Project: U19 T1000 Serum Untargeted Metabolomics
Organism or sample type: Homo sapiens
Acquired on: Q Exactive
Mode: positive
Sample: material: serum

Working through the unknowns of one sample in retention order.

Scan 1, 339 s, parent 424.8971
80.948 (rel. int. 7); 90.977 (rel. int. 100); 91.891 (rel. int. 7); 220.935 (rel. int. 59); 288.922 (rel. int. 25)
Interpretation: Likely inorganic or metal-containing ion. This scan alone may not settle the call.

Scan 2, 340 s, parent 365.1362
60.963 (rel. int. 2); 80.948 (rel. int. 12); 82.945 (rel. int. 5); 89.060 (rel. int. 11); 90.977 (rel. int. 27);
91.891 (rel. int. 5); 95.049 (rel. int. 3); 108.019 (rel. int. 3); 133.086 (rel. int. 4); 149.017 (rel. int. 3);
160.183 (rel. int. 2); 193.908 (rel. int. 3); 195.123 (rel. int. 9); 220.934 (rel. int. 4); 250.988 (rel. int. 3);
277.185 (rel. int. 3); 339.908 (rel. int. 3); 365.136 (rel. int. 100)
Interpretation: Ion formula probably C20H22NaO5+. Another ion of the same compound would help confirm this.

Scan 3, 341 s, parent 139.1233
56.050 (rel. int. 1) C3H6N+ (C5H9N lost); 56.943 (rel. int. 2); 56.965 (rel. int. 3); 57.935 (rel. int. 1); 58.066 (rel. int. 1) C3H8N+ (C5H7N lost);
70.065 (rel. int. 5) C4H8N+ (C4H7N lost); 70.942 (rel. int. 2); 72.081 (rel. int. 1) C4H10N+ (C4H5N lost); 72.090 (rel. int. 1); 72.937 (rel. int. 3);
74.097 (rel. int. 12) C4H12N+ (C4H3N lost); 79.054 (rel. int. 1) C6H7+ (C2H8N2 lost); 81.034 (rel. int. 1); 81.070 (rel. int. 1) C6H9+ (C2H6N2 lost); 91.890 (rel. int. 1);
91.893 (rel. int. 1); 96.081 (rel. int. 1) C6H10N+ (C2H5N lost); 97.076 (rel. int. 8) C5H9N2+ (C3H6 lost); 98.060 (rel. int. 1); 98.097 (rel. int. 9) C6H12N+ (C2H3N lost);
98.961 (rel. int. 2); 107.070 (rel. int. 1); 111.056 (rel. int. 2); 111.092 (rel. int. 7) C6H11N2+ (C2H4 lost); 111.969 (rel. int. 2);
112.059 (rel. int. 2); 112.967 (rel. int. 2); 113.964 (rel. int. 9); 114.089 (rel. int. 1); 115.067 (rel. int. 1);
116.972 (rel. int. 9); 121.040 (rel. int. 2); 122.097 (rel. int. 1) C8H12N+ (NH3 lost); 124.100 (rel. int. 1); 139.123 (rel. int. 100) C8H15N2+ precursor
Interpretation: Ion formula probably C8H15N2+. The call may need more than this one scan.

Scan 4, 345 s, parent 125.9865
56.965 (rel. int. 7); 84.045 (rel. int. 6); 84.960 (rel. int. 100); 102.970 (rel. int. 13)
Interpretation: Likely calcium adduct ion: CaC3H4NO2+.

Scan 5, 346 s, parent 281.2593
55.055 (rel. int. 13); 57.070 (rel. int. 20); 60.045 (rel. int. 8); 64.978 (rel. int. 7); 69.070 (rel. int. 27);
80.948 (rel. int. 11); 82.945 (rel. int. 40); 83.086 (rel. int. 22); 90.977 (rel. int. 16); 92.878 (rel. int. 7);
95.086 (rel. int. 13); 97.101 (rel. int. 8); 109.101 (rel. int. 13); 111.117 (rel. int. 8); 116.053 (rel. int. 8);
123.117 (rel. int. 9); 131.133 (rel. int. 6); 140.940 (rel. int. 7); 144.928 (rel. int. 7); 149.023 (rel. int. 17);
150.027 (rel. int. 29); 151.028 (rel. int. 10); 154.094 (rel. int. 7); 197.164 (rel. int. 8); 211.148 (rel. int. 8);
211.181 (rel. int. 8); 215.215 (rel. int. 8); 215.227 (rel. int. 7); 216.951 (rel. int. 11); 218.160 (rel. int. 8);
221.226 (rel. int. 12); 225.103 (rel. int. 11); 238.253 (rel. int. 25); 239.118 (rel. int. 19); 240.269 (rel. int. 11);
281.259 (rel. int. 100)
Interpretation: Ion formula probably C17H33N2O+. This scan alone may not settle the call.

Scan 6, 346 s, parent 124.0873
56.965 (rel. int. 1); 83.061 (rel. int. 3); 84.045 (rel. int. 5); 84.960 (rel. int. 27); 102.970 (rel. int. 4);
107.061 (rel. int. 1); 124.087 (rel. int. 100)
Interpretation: Ion formula probably C6H10N3+. Possibly formed in the source.

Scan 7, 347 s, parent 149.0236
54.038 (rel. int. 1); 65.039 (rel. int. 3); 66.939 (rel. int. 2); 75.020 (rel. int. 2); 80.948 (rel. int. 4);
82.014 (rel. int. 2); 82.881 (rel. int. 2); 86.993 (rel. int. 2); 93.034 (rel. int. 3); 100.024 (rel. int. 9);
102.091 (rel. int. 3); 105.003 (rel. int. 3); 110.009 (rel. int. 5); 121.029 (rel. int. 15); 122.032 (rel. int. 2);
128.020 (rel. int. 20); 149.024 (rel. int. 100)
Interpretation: Composition C8H5O3+; not identified further.

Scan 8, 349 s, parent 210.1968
70.065 (rel. int. 4) C4H8N+; 72.081 (rel. int. 10) C4H10N+; 80.948 (rel. int. 19); 88.953 (rel. int. 4); 89.060 (rel. int. 4);
90.977 (rel. int. 12); 96.081 (rel. int. 6) C6H10N+; 97.076 (rel. int. 6) C5H9N2+; 98.097 (rel. int. 7) C6H12N+; 100.112 (rel. int. 15) C6H14N+;
111.092 (rel. int. 6) C6H11N2+ (C6H13N lost); 125.108 (rel. int. 10) C7H13N2+ (C5H11N lost); 126.128 (rel. int. 5) C8H16N+ (C4H8N2 lost); 139.123 (rel. int. 100) C8H15N2+ (C4H9N lost); 140.127 (rel. int. 12);
141.139 (rel. int. 7) C8H17N2+ (C4H7N lost); 146.030 (rel. int. 9); 150.066 (rel. int. 5); 151.039 (rel. int. 10); 167.154 (rel. int. 48) C10H19N2+ (C2H5N lost);
168.077 (rel. int. 47); 168.158 (rel. int. 5); 192.102 (rel. int. 9); 210.197 (rel. int. 6) C12H24N3+ precursor
Interpretation: Ion formula probably C12H24N3+.

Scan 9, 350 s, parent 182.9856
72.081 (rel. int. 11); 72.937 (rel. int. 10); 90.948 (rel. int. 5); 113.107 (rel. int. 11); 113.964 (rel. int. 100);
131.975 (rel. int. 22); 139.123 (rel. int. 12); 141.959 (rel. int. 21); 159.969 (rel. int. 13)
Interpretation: Likely inorganic or metal-containing ion.

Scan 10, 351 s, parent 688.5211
64.978 (rel. int. 5); 73.065 (rel. int. 6) C4H9O+; 87.044 (rel. int. 16) C4H7O2+; 89.060 (rel. int. 100) C4H9O2+; 90.977 (rel. int. 8);
91.891 (rel. int. 14); 133.086 (rel. int. 58) C6H13O3+; 134.090 (rel. int. 6); 177.112 (rel. int. 10) C8H17O4+; 193.908 (rel. int. 4);
218.975 (rel. int. 4); 275.962 (rel. int. 5); 362.666 (rel. int. 5); 475.813 (rel. int. 5); 628.951 (rel. int. 5);
670.997 (rel. int. 4)
Interpretation: Tentatively CCCCCCCCCCCCOCCOCCOCCOCCOCCOCCOCCOCCOCCOCCOCCO or a related isomer (C34H70O12, [M+NH4]+).
Chance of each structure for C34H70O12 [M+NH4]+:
  CCCCCCCCCCCCOCCOCCOCCOCCOCCOCCOCCOCCOCCOCCOCCO 64%
  other 36%

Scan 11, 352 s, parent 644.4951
87.044 (rel. int. 5) C4H7O2+; 89.060 (rel. int. 100) C4H9O2+; 90.977 (rel. int. 4); 133.086 (rel. int. 67) C6H13O3+; 158.964 (rel. int. 5);
177.112 (rel. int. 17) C8H17O4+; 226.952 (rel. int. 5); 459.281 (rel. int. 5) C20H43O11+
Interpretation: Likely formula C32H66O11 ([M+NH4]+, ion C32H70NO11+). Likely class: Organooxygen compounds.
Chance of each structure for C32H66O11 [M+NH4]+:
  CCCCCCCCCCCCOCCOCCOCCOCCOCCOCCOCCOCCOCCOCCO 37%
  CC(C)CC(C)CC(CC(C)C)OCCOCCOCCOCCOCCOCCOCCOCCOCCOCCO 6%
  CCCCCCCCCCC(C)OCCOCCOCCOCCOCCOCCOCCOCCOCCOCCO (in silico) 4%
  other 53%

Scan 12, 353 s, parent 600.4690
87.044 (rel. int. 7) C4H7O2+; 89.060 (rel. int. 100) C4H9O2+; 90.063 (rel. int. 4); 133.086 (rel. int. 66) C6H13O3+; 177.112 (rel. int. 15) C8H17O4+;
415.254 (rel. int. 9) C18H39O10+
Interpretation: Likely Polidocanol, CCCCCCCCCCCCOCCOCCOCCOCCOCCOCCOCCOCCOCCO or a close isomer (C30H62O10, [M+NH4]+). Likely class: Organooxygen compounds.
Chance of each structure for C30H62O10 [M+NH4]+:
  Polidocanol, CCCCCCCCCCCCOCCOCCOCCOCCOCCOCCOCCOCCOCCO 86%
  other 14%

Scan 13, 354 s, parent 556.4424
89.060 (rel. int. 100) C4H9O2+; 133.086 (rel. int. 59) C6H13O3+; 177.112 (rel. int. 13) C8H17O4+; 371.228 (rel. int. 13) C16H35O9+
Interpretation: Likely Octaethylene glycol monododecyl ether, CCCCCCCCCCCCOCCOCCOCCOCCOCCOCCOCCOCCO or a close isomer (C28H58O9, [M+NH4]+). Likely class: Organooxygen compounds.
Chance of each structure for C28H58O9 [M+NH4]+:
  Octaethylene glycol monododecyl ether, CCCCCCCCCCCCOCCOCCOCCOCCOCCOCCOCCOCCO 74%
  other 26%

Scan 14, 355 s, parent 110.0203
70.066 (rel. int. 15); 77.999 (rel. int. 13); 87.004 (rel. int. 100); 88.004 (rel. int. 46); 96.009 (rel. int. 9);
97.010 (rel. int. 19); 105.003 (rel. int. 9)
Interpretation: Likely magnesium adduct ion: MgC2H4N3O+.

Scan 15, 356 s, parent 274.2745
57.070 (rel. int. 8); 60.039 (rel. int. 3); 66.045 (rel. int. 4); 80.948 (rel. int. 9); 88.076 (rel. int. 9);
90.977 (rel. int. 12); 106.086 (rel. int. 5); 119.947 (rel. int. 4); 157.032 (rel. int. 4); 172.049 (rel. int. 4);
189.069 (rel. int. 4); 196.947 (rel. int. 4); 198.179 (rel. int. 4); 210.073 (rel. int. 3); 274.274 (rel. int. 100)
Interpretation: Composition C16H36NO2+; not identified further.

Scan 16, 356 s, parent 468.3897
89.060 (rel. int. 100); 133.086 (rel. int. 55); 177.112 (rel. int. 12); 195.123 (rel. int. 4) C8H19O5+; 283.175 (rel. int. 46) C12H27O7+;
284.179 (rel. int. 6)
Interpretation: Likely formula C24H50O7 ([M+NH4]+, ion C24H54NO7+).
Chance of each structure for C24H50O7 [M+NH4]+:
  Hexaethylene glycol monododecyl ether, CCCCCCCCCCCCOCCOCCOCCOCCOCCOCCO 38%
  CCCCCCCCCCC(C)OCCOCCOCCOCCOCCOCCO (in silico) 5%
  other 57%
